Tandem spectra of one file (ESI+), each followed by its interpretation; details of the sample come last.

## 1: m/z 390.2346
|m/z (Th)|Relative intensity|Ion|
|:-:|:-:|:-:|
|105.070|12|C8H9+|
|120.081|43|C8H10N+|
|130.066|8|C9H8N+|
|131.072|6||
|132.080|80|C9H10N+|
|133.084|7||
|188.143|100|C13H18N+|
|189.147|13||
|231.149|13|C14H19N2O+|
|245.165|10|C15H21N2O+|
|273.159|22|C16H21N2O2+|
|277.154|47|C15H21N2O3+|
|278.157|8||
|390.238|71|C21H32N3O4+ (precursor)|
Assignment: Best ion formula, uncertain: C21H32N3O4+. RT 7.0 min.

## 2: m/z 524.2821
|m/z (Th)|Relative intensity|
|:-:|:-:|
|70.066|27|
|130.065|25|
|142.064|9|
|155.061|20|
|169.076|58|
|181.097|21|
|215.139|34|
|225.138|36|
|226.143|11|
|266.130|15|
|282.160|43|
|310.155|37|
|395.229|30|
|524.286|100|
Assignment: By mass alone: 142.064 C10H8N+, 130.065 C9H8N+. Often a marker: 130.065 (indole methylene); isomers are possible. RT 6.4 min.

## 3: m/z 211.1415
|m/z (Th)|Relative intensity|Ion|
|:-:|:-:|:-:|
|70.065|20|C4H8N+|
|86.096|16|C5H12N+|
|98.060|12|C5H8NO+|
|114.092|6|C6H12NO+|
|122.083|5|C7H10N2+•|
|123.091|7|C7H11N2+|
|135.091|12|C8H11N2+|
|138.127|10|C9H16N+|
|153.102|23|C8H13N2O+|
|154.073|13|C7H10N2O2+•|
|183.149|7|C10H19N2O+|
|209.164|38||
|211.143|100|C11H19N2O2+ (precursor)|
Assignment: Composition C11H19N2O2+; not identified further. Class: Carboxylic acids and derivatives. RT 6.8 min.

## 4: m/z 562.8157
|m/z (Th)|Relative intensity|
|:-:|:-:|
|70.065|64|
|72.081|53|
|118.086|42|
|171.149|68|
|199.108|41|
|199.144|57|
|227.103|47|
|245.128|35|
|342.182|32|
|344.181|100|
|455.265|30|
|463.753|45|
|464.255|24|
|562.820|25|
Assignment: By mass alone: 171.149 C9H19N2O+, 118.086 C5H12NO2+, 72.081 C4H10N+, 70.065 C4H8N+. Often a marker: 70.065 (proline immonium); isomers are possible. RT 6.7 min.

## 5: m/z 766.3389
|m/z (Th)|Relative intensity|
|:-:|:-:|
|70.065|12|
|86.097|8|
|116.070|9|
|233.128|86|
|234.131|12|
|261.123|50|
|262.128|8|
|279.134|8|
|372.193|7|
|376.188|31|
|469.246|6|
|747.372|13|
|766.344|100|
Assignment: By mass alone: 116.070 C5H10NO2+, 86.097 C5H12N+, 70.065 C4H8N+. RT 7.0 min.

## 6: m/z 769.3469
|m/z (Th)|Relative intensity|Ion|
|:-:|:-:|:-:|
|233.127|8|C13H17N2O2+|
|398.170|4|C21H24N3O5+|
|672.300|10||
|673.305|4||
|769.352|100|C39H50N6NaO9+ (precursor)|
Assignment: Likely formula C39H50N6O9 ([M+Na]+, ion C39H50N6NaO9+). Another ion of the same compound would help confirm this. RT 6.8 min.

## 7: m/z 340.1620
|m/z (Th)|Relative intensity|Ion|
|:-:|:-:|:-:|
|107.049|29|C7H7O+|
|136.063|9||
|137.068|4||
|168.053|8||
|190.098|4|C10H12N3O+|
|206.128|6|C11H16N3O+|
|218.093|6|C11H12N3O2+|
|219.100|11|C11H13N3O2+•|
|233.115|11|C12H15N3O2+•|
|234.123|100|C12H16N3O2+|
|235.127|14||
|340.165|79|C19H22N3O3+ (precursor)|
Assignment: Likely formula C19H21N3O3 ([M+H]+, ion C19H22N3O3+). RT 6.1 min.

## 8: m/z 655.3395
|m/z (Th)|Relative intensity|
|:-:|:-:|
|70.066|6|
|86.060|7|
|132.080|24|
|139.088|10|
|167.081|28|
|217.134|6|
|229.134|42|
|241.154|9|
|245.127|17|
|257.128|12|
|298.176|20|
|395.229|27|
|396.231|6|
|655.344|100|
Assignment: By mass alone: 132.080 C9H10N+, 86.060 C4H8NO+. RT 6.2 min.

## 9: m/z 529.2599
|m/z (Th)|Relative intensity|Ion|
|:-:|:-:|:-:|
|70.065|10|C4H8N+|
|130.065|13|C9H8N+|
|227.117|100|C14H15N2O+|
|228.121|14||
|229.154|19|C11H21N2O3+|
|255.112|82|C15H15N2O2+|
|256.115|13||
|283.107|56|C16H15N2O3+|
|284.110|9||
|380.160|22|C21H22N3O4+|
|381.164|5||
|511.254|5|C27H35N4O6+|
Assignment: Best ion formula, uncertain: C27H37N4O7+. Another ion of the same compound would help confirm this. RT 7.2 min.

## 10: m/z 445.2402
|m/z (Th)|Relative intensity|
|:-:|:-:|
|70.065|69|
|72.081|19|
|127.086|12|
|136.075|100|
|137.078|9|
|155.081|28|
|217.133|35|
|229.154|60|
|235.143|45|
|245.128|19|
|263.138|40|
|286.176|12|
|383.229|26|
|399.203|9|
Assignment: By mass alone: 155.081 C7H11N2O2+, 136.075 C8H10NO+, 127.086 C6H11N2O+, 72.081 C4H10N+, 70.065 C4H8N+. Often a marker: 136.075 (tyrosine immonium), 70.065 (proline immonium); isomers are possible. Candidate ion formulas, none certain: C23H33N4O5+ (91% of fragment height). RT 6.8 min.

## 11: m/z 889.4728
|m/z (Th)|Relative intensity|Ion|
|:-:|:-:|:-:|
|70.065|12|C4H8N+|
|155.081|10|C7H11N2O2+|
|217.133|24|C13H17N2O+|
|229.154|70|C11H21N2O3+|
|230.157|8||
|235.144|11|C13H19N2O2+|
|245.128|20|C14H17N2O2+|
|263.139|20|C14H19N2O3+|
|286.176|30|C13H24N3O4+|
|360.191|9||
|383.229|100||
|384.232|19||
|399.202|6||
|889.480|65|C46H65N8O10+ (precursor)|
Assignment: Tentatively CCC(C)C(NC(=O)C1CCCN1C(=O)CNC(=O)C1CCCN1C(=O)C(Cc1ccccc1)NC(=O)C1CCCN1C(=O)C(Cc1ccc(O)cc1)NC(=O)C(N)C(C)C)C(=O)O or a related isomer (C46H64N8O10, [M+H]+). RT 6.6 min.
Possible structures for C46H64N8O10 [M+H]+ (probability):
- CCC(C)C(NC(=O)C1CCCN1C(=O)CNC(=O)C1CCCN1C(=O)C(Cc1ccccc1)NC(=O)C1CCCN1C(=O)C(Cc1ccc(O)cc1)NC(=O)C(N)C(C)C)C(=O)O, p=0.38
- none of these, p=0.62

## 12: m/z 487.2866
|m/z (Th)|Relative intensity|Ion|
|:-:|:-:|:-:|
|70.065|38|C4H8N+|
|105.070|19|C8H9+|
|132.080|80|C9H10N+|
|133.084|8||
|188.143|100|C13H18N+|
|189.146|13||
|215.138|97|C10H19N2O3+|
|216.142|12||
|229.133|45|C14H17N2O+|
|230.137|7||
|245.164|44|C15H21N2O+|
|273.159|31|C16H21N2O2+|
|374.207|17|C20H28N3O4+|
|487.291|100|C26H39N4O5+ (precursor)|
Assignment: Likely formula C26H38N4O5 ([M+H]+, ion C26H39N4O5+). RT 6.6 min.

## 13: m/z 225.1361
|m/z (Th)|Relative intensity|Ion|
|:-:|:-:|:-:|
|86.096|5|C5H12N+|
|182.083|94|C12H10N2+•|
|183.088|17||
|225.138|100|C15H17N2+ (precursor)|
Assignment: Tentatively 1-butyl-9H-pyrido[3,4-b]indole, CCCCc1nccc2c1[nH]c1ccccc12 or a related isomer (C15H16N2, [M+H]+). RT 6.0 min.
Possible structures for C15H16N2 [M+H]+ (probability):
- 1-(2-methylpropyl)-9H-pyrido[3,4-b]indole, CC(C)Cc1nccc2c1[nH]c1ccccc12, p=0.30
- 1-butyl-9H-pyrido[3,4-b]indole, CCCCc1nccc2c1[nH]c1ccccc12, p=0.16
- Marinoquinoline B, CC(C)Cc1nc2ccccc2c2cc[nH]c12, p=0.04
- none of these, p=0.50

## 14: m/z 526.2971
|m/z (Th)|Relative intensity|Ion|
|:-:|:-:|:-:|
|70.065|27|C4H8N+|
|86.097|13|C5H12N+|
|144.080|25|C10H10N+|
|158.083|34|C10H10N2+•|
|171.091|81|C11H11N2+|
|181.097|32|C9H13N2O2+|
|215.139|45|C10H19N2O3+|
|227.154|64|C15H19N2+|
|228.158|11||
|267.148|11|C17H19N2O+|
|268.145|13|C18H20O2+•|
|312.170|29|C18H22N3O2+|
|395.229|19|C19H31N4O5+|
|526.302|100|C28H40N5O5+ (precursor)|
Assignment: Best ion formula, uncertain: C28H40N5O5+. RT 6.5 min.
Possible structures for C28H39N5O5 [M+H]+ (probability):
- CC(C)CC1NC(C(=O)NCC(=O)N2CCCC2C(=O)NC(C(=O)O)C(C)C)Cc2c[nH]c3cccc1c23 (in silico), p=0.11
- none of these, p=0.89

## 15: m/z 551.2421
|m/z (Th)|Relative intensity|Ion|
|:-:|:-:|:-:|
|138.053|5|C5H9NNaO2+|
|251.136|10|C11H20N2NaO3+|
|305.089|14|C16H14N2NaO3+|
|323.098|10|C13H15N4O6+|
|341.110|7||
|420.151|15||
|438.164|28||
|439.164|7||
|551.247|100|C27H36N4NaO7+ (precursor)|
Assignment: Likely formula C27H36N4O7 ([M+Na]+, ion C27H36N4NaO7+). This scan alone may not settle the call. RT 7.2 min.

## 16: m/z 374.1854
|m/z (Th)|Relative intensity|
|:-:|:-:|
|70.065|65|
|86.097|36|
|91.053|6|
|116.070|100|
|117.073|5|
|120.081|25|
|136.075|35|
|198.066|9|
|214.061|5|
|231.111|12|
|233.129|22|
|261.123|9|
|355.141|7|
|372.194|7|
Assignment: By mass alone: 120.081 C8H10N+, 116.070 C5H10NO2+, 86.097 C5H12N+, 70.065 C4H8N+. Often a marker: 120.081 (phenylalanine immonium), 86.097 (leucine or isoleucine immonium), 70.065 (proline immonium); isomers are possible. Candidate ion formulas, none certain: C20H28N3O2S+ (69% of fragment height). RT 6.9 min.

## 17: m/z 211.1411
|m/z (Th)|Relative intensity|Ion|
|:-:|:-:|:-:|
|70.065|17|C4H8N+|
|80.049|6|C5H6N+|
|86.096|19|C5H12N+|
|98.060|17|C5H8NO+|
|108.044|5|C6H6NO+|
|138.127|6|C9H16N+|
|154.073|12|C7H10N2O2+•|
|164.107|9|C10H14NO+|
|167.059|8||
|169.076|9||
|182.117|11|C10H16NO2+|
|193.075|10||
|211.143|100|C11H19N2O2+ (precursor)|
Assignment: Likely formula C11H18N2O2 ([M+H]+, ion C11H19N2O2+). Class: Carboxylic acids and derivatives. RT 7.2 min.
Possible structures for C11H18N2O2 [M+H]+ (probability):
- Cyclo(proline-leucine), CC(C)CC1NC(=O)C2CCCN2C1=O, p=0.21
- CCCCC1NC(=O)C2CCCN2C1=O, p=0.05
- none of these, p=0.74

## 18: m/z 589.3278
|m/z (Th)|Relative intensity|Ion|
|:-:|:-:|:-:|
|70.066|9|C4H8N+|
|86.096|5|C5H12N+|
|151.049|20|C7H7N2O2+|
|163.050|6|C8H7N2O2+|
|219.113|31|C12H15N2O2+|
|220.117|4||
|229.154|37|C11H21N2O3+|
|230.157|5||
|236.139|33|C12H18N3O2+|
|237.122|5|C12H17N2O3+|
|264.134|20|C13H18N3O3+|
|326.207|100|C16H28N3O4+|
|327.210|18||
Assignment: Likely formula C29H44N6O7 ([M+H]+, ion C29H45N6O7+). RT 7.2 min.

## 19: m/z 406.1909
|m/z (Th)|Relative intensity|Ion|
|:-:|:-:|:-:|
|307.127|24|C13H20N2NaO5+|
|308.128|4||
|406.194|100|C18H29N3NaO6+ (precursor)|
Assignment: Likely formula C18H29N3O6 ([M+Na]+, ion C18H29N3NaO6+). RT 6.5 min.

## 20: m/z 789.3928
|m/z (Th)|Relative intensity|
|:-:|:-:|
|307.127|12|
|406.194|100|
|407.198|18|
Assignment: Best ion formula, uncertain: C36H58N6NaO12+. RT 6.5 min.

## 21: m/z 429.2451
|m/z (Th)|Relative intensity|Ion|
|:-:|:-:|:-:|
|86.097|29|C5H12N+|
|130.065|12|C9H8N+|
|144.081|33|C10H10N+|
|157.075|14|C10H9N2+|
|158.083|79|C10H10N2+•|
|159.089|14||
|171.091|52|C11H11N2+|
|210.128|10|C15H16N+|
|227.154|68|C15H19N2+|
|228.156|11||
|298.176|68|C14H24N3O4+|
|312.170|12|C18H22N3O2+|
|316.166|23|C17H22N3O3+|
|429.249|100|C23H33N4O4+ (precursor)|
Assignment: Likely formula C23H32N4O4 ([M+H]+, ion C23H33N4O4+). RT 6.5 min.

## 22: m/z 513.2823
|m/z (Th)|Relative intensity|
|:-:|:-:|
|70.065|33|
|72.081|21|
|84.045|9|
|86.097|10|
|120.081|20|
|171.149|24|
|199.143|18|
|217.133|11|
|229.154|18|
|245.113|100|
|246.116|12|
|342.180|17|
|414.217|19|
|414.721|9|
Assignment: By mass alone: 171.149 C9H19N2O+, 120.081 C8H10N+, 86.097 C5H12N+, 84.045 C4H6NO+, 72.081 C4H10N+, 70.065 C4H8N+. Often a marker: 120.081 (phenylalanine immonium), 70.065 (proline immonium); isomers are possible. RT 6.1 min.

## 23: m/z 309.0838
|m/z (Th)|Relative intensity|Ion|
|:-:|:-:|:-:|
|180.081|7|C13H10N+|
|205.076|6|C14H9N2+|
|206.083|30|C14H10N2+•|
|207.090|15||
|217.075|5||
|234.079|6||
|235.086|11|C15H11N2O+|
|263.081|100|C16H11N2O2+|
|264.085|18||
|281.092|6|C16H13N2O3+|
|291.076|19|C17H11N2O3+|
|309.087|58|C17H13N2O4+ (precursor)|
Assignment: Likely Flazin, O=C(O)c1cc2c([nH]c3ccccc32)c(-c2ccc(CO)o2)n1 (C17H12N2O4, [M+H]+). Class: Harmala alkaloids. RT 6.4 min.
Possible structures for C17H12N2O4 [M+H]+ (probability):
- Flazin, O=C(O)c1cc2c([nH]c3ccccc32)c(-c2ccc(CO)o2)n1, p=0.81
- none of these, p=0.19

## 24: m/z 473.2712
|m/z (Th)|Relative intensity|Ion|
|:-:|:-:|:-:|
|70.065|32|C4H8N+|
|91.054|15|C7H7+|
|118.065|59|C8H8N+|
|120.081|53|C8H10N+|
|166.086|43|C9H12NO2+|
|174.127|100|C12H16N+|
|175.130|12||
|215.118|47|C13H15N2O+|
|215.138|45|C10H19N2O3+|
|231.149|57|C14H19N2O+|
|236.128|42|C13H18NO3+|
|259.144|27|C15H19N2O2+|
|360.191|15|C19H26N3O4+|
|473.275|72|C25H37N4O5+ (precursor)|
Assignment: Best ion formula, uncertain: C25H37N4O5+. This scan alone may not settle the call. RT 6.0 min.

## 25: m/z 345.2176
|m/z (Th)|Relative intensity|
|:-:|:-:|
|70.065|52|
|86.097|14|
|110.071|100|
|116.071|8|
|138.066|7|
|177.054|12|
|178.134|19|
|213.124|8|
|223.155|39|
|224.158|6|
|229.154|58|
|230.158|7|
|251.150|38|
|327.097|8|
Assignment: By mass alone: 138.066 C6H8N3O+, 110.071 C5H8N3+, 86.097 C5H12N+, 70.065 C4H8N+. Often a marker: 110.071 (histidine immonium), 70.065 (proline immonium); isomers are possible. RT 6.0 min.

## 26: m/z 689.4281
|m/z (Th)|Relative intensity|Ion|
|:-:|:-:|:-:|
|70.066|13|C4H8N+|
|86.097|5|C5H12N+|
|110.072|34|C5H8N3+|
|178.133|9|C10H16N3+|
|183.149|14|C10H19N2O+|
|211.144|11|C11H19N2O2+|
|223.155|50|C11H19N4O+|
|224.158|9||
|229.155|100|C11H21N2O3+|
|230.157|12||
|251.150|32|C12H19N4O2+|
|252.154|5||
|689.434|73|C34H57N8O7+ (precursor)|
Assignment: Tentatively CC(C)CC(NC(=O)C1CCCN1C(=O)C(CC(C)C)NC(=O)C1CCCN1C(=O)C(CC(C)C)NC(=O)C(N)Cc1cnc[nH]1)C(=O)O or a related isomer (C34H56N8O7, [M+H]+). RT 6.0 min.
Possible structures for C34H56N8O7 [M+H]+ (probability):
- CC(C)CC(NC(=O)C1CCCN1C(=O)C(CC(C)C)NC(=O)C1CCCN1C(=O)C(CC(C)C)NC(=O)C(N)Cc1cnc[nH]1)C(=O)O, p=0.31
- CC(C)CC(N)C(=O)NC(Cc1cnc[nH]1)C(=O)NC(CC(C)C)C(=O)N1CCCC1C(=O)NC(CC(C)C)C(=O)N1CCCC1C(=O)O, p=0.04
- none of these, p=0.65

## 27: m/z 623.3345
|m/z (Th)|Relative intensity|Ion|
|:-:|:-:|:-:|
|70.066|41|C4H8N+|
|212.102|17|C9H14N3O3+|
|229.154|100|C11H21N2O3+|
|230.157|10||
|281.148|9||
|309.145|13||
|393.969|9||
|395.192|8|C18H27N4O6+|
|455.988|8||
|464.215|14||
|477.988|12||
|540.008|21||
|606.311|12|C29H44N5O9+|
|623.339|16|C29H47N6O9+ (precursor)|
Assignment: Best ion formula, uncertain: C29H47N6O9+. RT 6.7 min.

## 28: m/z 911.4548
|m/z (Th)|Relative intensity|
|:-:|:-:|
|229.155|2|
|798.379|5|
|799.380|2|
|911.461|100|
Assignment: Tentatively CCC(C)C(NC(=O)C1CCCN1C(=O)CNC(=O)C1CCCN1C(=O)C(Cc1ccccc1)NC(=O)C1CCCN1C(=O)C(Cc1ccc(O)cc1)NC(=O)C(N)C(C)C)C(=O)O or a related isomer (C46H64N8O10, [M+Na]+). Class: Carboxylic acids and derivatives. Another ion of the same compound would help confirm this. RT 6.7 min.

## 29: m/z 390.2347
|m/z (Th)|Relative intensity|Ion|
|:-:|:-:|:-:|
|105.070|9|C8H9+|
|120.081|36|C8H10N+|
|130.064|8|C9H8N+|
|131.073|6||
|132.081|74|C9H10N+|
|133.084|7||
|188.143|100|C13H18N+|
|189.146|16||
|231.149|12|C14H19N2O+|
|245.165|13|C15H21N2O+|
|273.159|27|C16H21N2O2+|
|277.154|59|C15H21N2O3+|
|278.158|8||
|390.238|97|C21H32N3O4+ (precursor)|
Assignment: Best ion formula, uncertain: C21H32N3O4+. RT 6.6 min.

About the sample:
Instrument: impact
Sample: extract: ethyl acetate; time: 48 h; medium: LB; run type: medium control; treatment: untreated control
Project: Burkholderia trimethoprim LB
